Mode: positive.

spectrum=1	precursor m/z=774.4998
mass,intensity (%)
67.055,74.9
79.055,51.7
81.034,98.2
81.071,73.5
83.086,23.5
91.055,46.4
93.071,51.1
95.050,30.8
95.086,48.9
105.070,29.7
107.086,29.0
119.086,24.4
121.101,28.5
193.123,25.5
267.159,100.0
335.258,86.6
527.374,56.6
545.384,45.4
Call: Fragments with one fitting formula: 121.101 C9H13+, 119.086 C9H11+, 107.086 C8H11+, 105.070 C8H9+. No confident formula. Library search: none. Energy setting: 27.5.

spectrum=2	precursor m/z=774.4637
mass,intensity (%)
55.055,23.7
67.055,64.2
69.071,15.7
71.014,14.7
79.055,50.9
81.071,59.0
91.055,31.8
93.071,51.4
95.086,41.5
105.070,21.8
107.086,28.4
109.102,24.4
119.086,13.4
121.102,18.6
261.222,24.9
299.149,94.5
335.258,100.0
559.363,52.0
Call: Fragments with one fitting formula: 121.102 C9H13+, 119.086 C9H11+, 109.102 C8H13+, 107.086 C8H11+, 105.070 C8H9+, 95.086 C7H11+. No confident formula. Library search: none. Energy setting: 27.5.

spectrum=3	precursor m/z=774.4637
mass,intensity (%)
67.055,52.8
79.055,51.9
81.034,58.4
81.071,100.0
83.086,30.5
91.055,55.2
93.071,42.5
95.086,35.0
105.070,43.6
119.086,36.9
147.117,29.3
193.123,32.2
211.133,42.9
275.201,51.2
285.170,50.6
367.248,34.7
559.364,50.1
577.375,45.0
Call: C39H68NO14+; most likely C39H64O14 as [M+NH4]+. No structure assigned. Energy setting: 27.5.
Peaks: 67.055: C5H7+; 79.055: C6H7+; 81.034: C5H5O+; 81.071: C6H9+; 83.086: C6H11+; 91.055: C7H7+; 93.071: C7H9+; 95.086: C7H11+; 105.070: C8H9+; 119.086: C9H11+; 147.117: C11H15+; 193.123: C12H17O2+; 211.133: C12H19O3+; 275.201: C18H27O2+; 285.170: C15H25O5+; 367.248: C21H35O5+; 577.375: C33H53O8+

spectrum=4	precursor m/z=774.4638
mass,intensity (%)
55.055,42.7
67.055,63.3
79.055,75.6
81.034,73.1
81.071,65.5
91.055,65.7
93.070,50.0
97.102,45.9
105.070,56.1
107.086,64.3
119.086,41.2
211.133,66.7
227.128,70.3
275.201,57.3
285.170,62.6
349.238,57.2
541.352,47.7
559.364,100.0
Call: C39H68NO14+; most likely C39H64O14 as [M+NH4]+. No structure assigned. Energy setting: 27.5.
Peaks: 55.055: C4H7+; 67.055: C5H7+; 79.055: C6H7+; 81.034: C5H5O+; 81.071: C6H9+; 91.055: C7H7+; 93.070: C7H9+; 97.102: C7H13+; 105.070: C8H9+; 107.086: C8H11+; 119.086: C9H11+; 211.133: C12H19O3+; 227.128: C12H19O4+; 275.201: C18H27O2+; 285.170: C15H25O5+; 349.238: C21H33O4+

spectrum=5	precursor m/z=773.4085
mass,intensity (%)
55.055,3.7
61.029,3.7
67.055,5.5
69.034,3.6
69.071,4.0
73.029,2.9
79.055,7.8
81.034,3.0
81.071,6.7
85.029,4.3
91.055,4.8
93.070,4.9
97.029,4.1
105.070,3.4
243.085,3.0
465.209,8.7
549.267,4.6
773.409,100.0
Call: Ion formula probably C40H62NaO13+. Energy setting: 27.5.
Ranked candidates for C40H62O13 [M+Na]+: C=C1CC2CCC(O)C=CC(O)C3OC4CCC(CC(=O)CC5C(CC6OC(CCC1O2)CC(C)C6=C)OC(CC(O)CO)C5OC)OC4C(O)C3O (18%); C=C1CC2CCC(=O)CC3OC4C(O)CC(CCC(O)CC(=O)CC5C(CC6OC(CCC1O2)CC(C)C6=C)OC(CC(O)CO)C5OC)OC4C3O (6%); none of these (76%)
Peaks: 55.055: C4H7+; 61.029: C2H5O2+; 67.055: C5H7+; 69.034: C4H5O+; 69.071: C5H9+; 73.029: C3H5O2+; 79.055: C6H7+; 81.034: C5H5O+; 81.071: C6H9+; 85.029: C4H5O2+; 91.055: C7H7+; 93.070: C7H9+; 97.029: C5H5O2+; 105.070: C8H9+; 243.085: C9H16NaO6+; 465.209: C22H34NaO9+; 549.267: C27H42NaO10+; 773.409: precursor

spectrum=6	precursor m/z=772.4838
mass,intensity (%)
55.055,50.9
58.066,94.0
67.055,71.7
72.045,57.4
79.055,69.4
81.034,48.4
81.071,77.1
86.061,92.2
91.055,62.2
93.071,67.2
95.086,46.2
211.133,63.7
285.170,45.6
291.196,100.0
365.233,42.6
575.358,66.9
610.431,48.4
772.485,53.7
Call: Neutral losses: C6H10O5 to 610.431. Fragments with one fitting formula: 95.086 C7H11+, 93.071 C7H9+. No confident formula. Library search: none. Energy setting: 27.5.

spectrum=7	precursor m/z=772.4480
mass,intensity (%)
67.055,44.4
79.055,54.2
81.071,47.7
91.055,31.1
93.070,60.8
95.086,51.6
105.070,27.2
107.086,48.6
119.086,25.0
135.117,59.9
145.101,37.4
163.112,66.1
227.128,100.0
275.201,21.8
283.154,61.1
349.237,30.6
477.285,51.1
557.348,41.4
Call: C39H66NO14+; most likely C39H62O14 as [M+NH4]+. No structure assigned. Energy setting: 27.5.
Peaks: 67.055: C5H7+; 79.055: C6H7+; 81.071: C6H9+; 91.055: C7H7+; 93.070: C7H9+; 95.086: C7H11+; 105.070: C8H9+; 107.086: C8H11+; 119.086: C9H11+; 135.117: C10H15+; 145.101: C11H13+; 163.112: C11H15O+; 227.128: C12H19O4+; 275.201: C18H27O2+; 283.154: C15H23O5+; 349.237: C21H33O4+; 477.285: C27H41O7+

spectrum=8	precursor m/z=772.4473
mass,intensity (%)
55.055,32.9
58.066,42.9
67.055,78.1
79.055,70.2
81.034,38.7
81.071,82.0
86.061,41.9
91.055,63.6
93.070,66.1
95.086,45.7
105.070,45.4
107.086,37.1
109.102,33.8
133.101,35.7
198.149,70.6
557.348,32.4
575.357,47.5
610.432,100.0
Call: Ion formula probably C39H66NO14+. Energy setting: 27.5.
Peaks: 55.055: C4H7+; 67.055: C5H7+; 79.055: C6H7+; 81.034: C5H5O+; 81.071: C6H9+; 91.055: C7H7+; 93.070: C7H9+; 95.086: C7H11+; 105.070: C8H9+; 107.086: C8H11+; 109.102: C8H13+; 133.101: C10H13+; 198.149: C11H20NO2+; 575.357: C33H51O8+; 610.432: C34H60NO8+

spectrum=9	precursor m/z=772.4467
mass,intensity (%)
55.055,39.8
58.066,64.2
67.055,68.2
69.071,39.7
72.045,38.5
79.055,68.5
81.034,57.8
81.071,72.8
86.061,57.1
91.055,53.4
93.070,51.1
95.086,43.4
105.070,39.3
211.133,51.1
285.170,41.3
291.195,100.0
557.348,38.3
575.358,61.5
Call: Ion formula probably C39H66NO14+. Energy setting: 27.5.
Peaks: 55.055: C4H7+; 67.055: C5H7+; 69.071: C5H9+; 79.055: C6H7+; 81.034: C5H5O+; 81.071: C6H9+; 91.055: C7H7+; 93.070: C7H9+; 95.086: C7H11+; 105.070: C8H9+; 211.133: C12H19O3+; 285.170: C15H25O5+; 291.195: C18H27O3+; 575.358: C33H51O8+

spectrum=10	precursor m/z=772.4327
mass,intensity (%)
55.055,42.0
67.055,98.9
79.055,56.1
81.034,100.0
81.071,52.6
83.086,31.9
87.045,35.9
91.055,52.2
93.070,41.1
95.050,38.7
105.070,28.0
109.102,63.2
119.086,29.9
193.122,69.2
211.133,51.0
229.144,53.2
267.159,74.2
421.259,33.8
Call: Fragments with one fitting formula: 119.086 C9H11+, 109.102 C8H13+, 105.070 C8H9+, 95.050 C6H7O+, 93.070 C7H9+. No confident formula. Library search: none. Energy setting: 27.5.

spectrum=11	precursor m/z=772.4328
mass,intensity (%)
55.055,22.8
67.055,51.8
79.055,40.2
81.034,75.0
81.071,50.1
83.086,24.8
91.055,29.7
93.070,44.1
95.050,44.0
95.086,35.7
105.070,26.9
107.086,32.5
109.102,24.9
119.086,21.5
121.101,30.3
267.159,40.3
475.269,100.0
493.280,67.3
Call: Fragments with one fitting formula: 121.101 C9H13+, 119.086 C9H11+, 109.102 C8H13+, 107.086 C8H11+, 105.070 C8H9+, 95.086 C7H11+, 95.050 C6H7O+, 93.070 C7H9+. No confident formula. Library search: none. Energy setting: 27.5.

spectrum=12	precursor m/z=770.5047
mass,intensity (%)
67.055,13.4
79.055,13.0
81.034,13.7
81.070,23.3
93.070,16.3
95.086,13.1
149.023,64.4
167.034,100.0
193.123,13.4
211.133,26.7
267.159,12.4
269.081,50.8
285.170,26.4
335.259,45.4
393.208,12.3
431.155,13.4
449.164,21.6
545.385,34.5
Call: Fragments with one fitting formula: 95.086 C7H11+, 93.070 C7H9+, 81.070 C6H9+. No confident formula. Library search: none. Energy setting: 27.5.

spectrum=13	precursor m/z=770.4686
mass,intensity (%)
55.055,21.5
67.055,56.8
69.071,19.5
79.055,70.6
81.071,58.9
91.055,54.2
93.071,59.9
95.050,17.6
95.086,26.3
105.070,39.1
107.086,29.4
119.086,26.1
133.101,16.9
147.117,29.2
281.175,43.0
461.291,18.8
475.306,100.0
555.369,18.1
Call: Fragments with one fitting formula: 147.117 C11H15+, 133.101 C10H13+, 119.086 C9H11+, 107.086 C8H11+, 105.070 C8H9+, 95.086 C7H11+, 95.050 C6H7O+, 93.071 C7H9+, 91.055 C7H7+. Commonly read as 91.055 (benzyl or tropylium), though other structures fit. No confident formula. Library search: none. Energy setting: 27.5.

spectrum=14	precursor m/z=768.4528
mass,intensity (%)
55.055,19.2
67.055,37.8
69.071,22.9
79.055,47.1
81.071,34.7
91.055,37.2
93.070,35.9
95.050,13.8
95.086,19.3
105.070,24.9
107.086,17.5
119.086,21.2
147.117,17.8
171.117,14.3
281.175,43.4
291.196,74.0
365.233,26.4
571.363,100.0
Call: C40H66NO13+; most likely C40H62O13 as [M+NH4]+. No structure assigned. Energy setting: 27.5.
Peaks: 55.055: C4H7+; 67.055: C5H7+; 69.071: C5H9+; 79.055: C6H7+; 81.071: C6H9+; 91.055: C7H7+; 93.070: C7H9+; 95.050: C6H7O+; 95.086: C7H11+; 105.070: C8H9+; 107.086: C8H11+; 119.086: C9H11+; 147.117: C11H15+; 171.117: C13H15+; 281.175: C16H25O4+; 291.196: C18H27O3+; 365.233: C21H33O5+; 571.363: C34H51O7+

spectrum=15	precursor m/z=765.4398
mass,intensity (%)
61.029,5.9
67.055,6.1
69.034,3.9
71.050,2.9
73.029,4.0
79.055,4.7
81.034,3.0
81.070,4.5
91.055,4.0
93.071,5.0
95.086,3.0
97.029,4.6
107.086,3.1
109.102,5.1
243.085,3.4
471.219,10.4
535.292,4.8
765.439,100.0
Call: Fragments with one fitting formula: 109.102 C8H13+, 107.086 C8H11+, 97.029 C5H5O2+, 91.055 C7H7+, 81.070 C6H9+. Commonly read as 91.055 (benzyl or tropylium), though other structures fit. No confident formula. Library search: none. Energy setting: 27.5.

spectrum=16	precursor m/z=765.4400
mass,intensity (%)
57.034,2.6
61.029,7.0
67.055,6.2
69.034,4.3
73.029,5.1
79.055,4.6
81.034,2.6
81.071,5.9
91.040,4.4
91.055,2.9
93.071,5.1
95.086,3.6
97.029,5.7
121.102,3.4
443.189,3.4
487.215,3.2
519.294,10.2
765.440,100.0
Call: C39H66NaO13+; most likely C39H66O13 as [M+Na]+. No structure assigned. Energy setting: 27.5.
Peaks: 57.034: C3H5O+; 61.029: C2H5O2+; 67.055: C5H7+; 69.034: C4H5O+; 73.029: C3H5O2+; 79.055: C6H7+; 81.034: C5H5O+; 81.071: C6H9+; 91.040: C3H7O3+; 91.055: C7H7+; 93.071: C7H9+; 95.086: C7H11+; 97.029: C5H5O2+; 121.102: C9H13+; 443.189: C19H32NaO10+; 487.215: C21H36NaO11+; 519.294: C27H44NaO8+; 765.440: precursor

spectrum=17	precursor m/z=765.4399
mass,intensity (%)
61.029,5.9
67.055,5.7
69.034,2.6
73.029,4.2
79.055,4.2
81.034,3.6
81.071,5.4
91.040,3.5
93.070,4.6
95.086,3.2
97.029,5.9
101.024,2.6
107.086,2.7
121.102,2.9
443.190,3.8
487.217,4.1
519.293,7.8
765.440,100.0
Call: C39H66NaO13+; most likely C39H66O13 as [M+Na]+. No structure assigned. Energy setting: 27.5.
Peaks: 61.029: C2H5O2+; 67.055: C5H7+; 69.034: C4H5O+; 73.029: C3H5O2+; 79.055: C6H7+; 81.034: C5H5O+; 81.071: C6H9+; 91.040: C3H7O3+; 93.070: C7H9+; 95.086: C7H11+; 97.029: C5H5O2+; 101.024: C4H5O3+; 107.086: C8H11+; 121.102: C9H13+; 443.190: C19H32NaO10+; 487.217: C21H36NaO11+; 519.293: C27H44NaO8+; 765.440: precursor

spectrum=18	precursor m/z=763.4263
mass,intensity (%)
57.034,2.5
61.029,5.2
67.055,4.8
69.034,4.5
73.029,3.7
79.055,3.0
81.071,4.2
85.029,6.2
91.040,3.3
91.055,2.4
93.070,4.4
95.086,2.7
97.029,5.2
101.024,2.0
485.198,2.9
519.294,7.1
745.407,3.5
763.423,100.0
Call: Fragments with one fitting formula: 101.024 C4H5O3+, 95.086 C7H11+, 93.070 C7H9+, 91.040 C3H7O3+. No confident formula. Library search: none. Energy setting: 27.5.

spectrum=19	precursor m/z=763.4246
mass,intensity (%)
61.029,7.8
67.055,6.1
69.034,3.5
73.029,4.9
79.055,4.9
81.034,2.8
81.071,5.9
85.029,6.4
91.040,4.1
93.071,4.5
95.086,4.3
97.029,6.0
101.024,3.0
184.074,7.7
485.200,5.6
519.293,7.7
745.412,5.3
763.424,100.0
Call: Fragments with one fitting formula: 101.024 C4H5O3+, 97.029 C5H5O2+, 95.086 C7H11+. No confident formula. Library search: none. Energy setting: 27.5.

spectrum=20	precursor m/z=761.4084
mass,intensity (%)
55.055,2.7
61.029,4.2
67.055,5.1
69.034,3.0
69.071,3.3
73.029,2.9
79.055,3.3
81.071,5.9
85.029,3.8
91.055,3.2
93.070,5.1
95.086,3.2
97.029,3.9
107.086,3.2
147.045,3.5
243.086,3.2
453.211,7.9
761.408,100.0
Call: C39H62NaO13+; most likely C39H62O13 as [M+Na]+. No structure assigned. Energy setting: 27.5.
Peaks: 55.055: C4H7+; 61.029: C2H5O2+; 67.055: C5H7+; 69.034: C4H5O+; 69.071: C5H9+; 73.029: C3H5O2+; 79.055: C6H7+; 81.071: C6H9+; 85.029: C4H5O2+; 91.055: C7H7+; 93.070: C7H9+; 95.086: C7H11+; 97.029: C5H5O2+; 107.086: C8H11+; 147.045: C9H7O2+; 453.211: C21H34NaO9+; 761.408: precursor

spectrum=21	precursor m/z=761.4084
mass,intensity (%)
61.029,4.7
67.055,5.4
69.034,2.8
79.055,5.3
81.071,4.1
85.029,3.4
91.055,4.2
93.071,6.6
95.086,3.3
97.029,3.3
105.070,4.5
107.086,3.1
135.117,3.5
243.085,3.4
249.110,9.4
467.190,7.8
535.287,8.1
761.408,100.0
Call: Fragments with one fitting formula: 135.117 C10H15+, 107.086 C8H11+, 105.070 C8H9+, 91.055 C7H7+. Commonly read as 91.055 (benzyl or tropylium), though other structures fit. No confident formula. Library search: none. Energy setting: 27.5.

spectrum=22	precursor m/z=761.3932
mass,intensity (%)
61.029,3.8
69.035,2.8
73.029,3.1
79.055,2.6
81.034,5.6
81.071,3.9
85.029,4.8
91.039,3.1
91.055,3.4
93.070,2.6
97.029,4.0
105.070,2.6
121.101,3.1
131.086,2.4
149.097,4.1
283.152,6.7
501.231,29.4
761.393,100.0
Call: C35H62NaO16+; most likely C35H62O16 as [M+Na]+. No structure assigned. Energy setting: 27.5.
Peaks: 61.029: C2H5O2+; 69.035: C4H5O+; 73.029: C3H5O2+; 79.055: C6H7+; 81.034: C5H5O+; 81.071: C6H9+; 85.029: C4H5O2+; 91.039: C3H7O3+; 91.055: C7H7+; 93.070: C7H9+; 97.029: C5H5O2+; 105.070: C8H9+; 121.101: C9H13+; 131.086: C10H11+; 149.097: C10H13O+; 283.152: C13H24NaO5+; 501.231: C22H38NaO11+; 761.393: precursor

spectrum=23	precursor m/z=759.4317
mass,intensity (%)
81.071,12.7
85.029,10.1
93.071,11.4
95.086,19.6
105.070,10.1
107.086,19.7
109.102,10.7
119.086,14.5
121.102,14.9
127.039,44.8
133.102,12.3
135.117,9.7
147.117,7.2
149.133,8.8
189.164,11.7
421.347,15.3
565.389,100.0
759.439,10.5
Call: Ion formula probably C42H63O12+. Energy setting: 27.5.
Peaks: 81.071: C6H9+; 85.029: C4H5O2+; 93.071: C7H9+; 95.086: C7H11+; 105.070: C8H9+; 107.086: C8H11+; 109.102: C8H13+; 119.086: C9H11+; 121.102: C9H13+; 127.039: C6H7O3+; 133.102: C10H13+; 135.117: C10H15+; 147.117: C11H15+; 149.133: C11H17+; 189.164: C14H21+; 421.347: C30H45O+; 565.389: C36H53O5+; 759.439: precursor

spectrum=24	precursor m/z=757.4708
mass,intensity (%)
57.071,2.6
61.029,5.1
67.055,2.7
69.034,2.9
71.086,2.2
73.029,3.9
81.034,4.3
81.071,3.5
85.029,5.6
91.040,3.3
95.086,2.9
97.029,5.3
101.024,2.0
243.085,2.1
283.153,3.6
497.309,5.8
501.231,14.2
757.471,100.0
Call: C38H70NaO13+; most likely C38H70O13 as [M+Na]+. No structure assigned. Energy setting: 27.5.
Peaks: 57.071: C4H9+; 61.029: C2H5O2+; 67.055: C5H7+; 69.034: C4H5O+; 71.086: C5H11+; 73.029: C3H5O2+; 81.034: C5H5O+; 81.071: C6H9+; 85.029: C4H5O2+; 91.040: C3H7O3+; 95.086: C7H11+; 97.029: C5H5O2+; 101.024: C4H5O3+; 243.085: C9H16NaO6+; 283.153: C13H24NaO5+; 497.309: C25H46NaO8+; 501.231: C22H38NaO11+; 757.471: precursor

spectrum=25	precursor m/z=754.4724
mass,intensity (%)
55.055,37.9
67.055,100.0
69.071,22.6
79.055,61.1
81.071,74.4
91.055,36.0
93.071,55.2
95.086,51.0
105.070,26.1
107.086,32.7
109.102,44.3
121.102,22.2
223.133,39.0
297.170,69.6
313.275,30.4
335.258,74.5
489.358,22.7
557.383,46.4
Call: Fragments with one fitting formula: 121.102 C9H13+, 109.102 C8H13+, 107.086 C8H11+, 105.070 C8H9+, 95.086 C7H11+. No confident formula. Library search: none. Energy setting: 27.5.

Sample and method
Organism listed for the study: Rhynchosia volubilis
Instrument: Q Exactive
Project: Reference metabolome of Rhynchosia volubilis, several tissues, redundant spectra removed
